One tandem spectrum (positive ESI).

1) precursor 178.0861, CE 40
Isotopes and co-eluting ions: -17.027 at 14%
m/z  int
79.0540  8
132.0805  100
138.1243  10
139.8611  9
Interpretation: Ion C10H12NO2+, likely [M+H]+ of C10H11NO2; structure open. Observed at 558 s.
Ranked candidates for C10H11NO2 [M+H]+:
  0.12 NC1(C(=O)O)Cc2ccccc2C1
  0.04 O=C(O)C1NCCc2ccccc21
  0.04 2-hydroxy-3-methyl-2,3-dihydroindole-1-carbaldehyde, CC1c2ccccc2N(C=O)C1O
  0.80 not listed
Fragment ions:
  m/z 79.0540 C6H7+ loss of C4H5NO2
  m/z 132.0805 C9H10N+ loss of CH2O2

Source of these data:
Species: Canis lupus familiaris
Instrument: Thermo Q Exactive Orbitrap
This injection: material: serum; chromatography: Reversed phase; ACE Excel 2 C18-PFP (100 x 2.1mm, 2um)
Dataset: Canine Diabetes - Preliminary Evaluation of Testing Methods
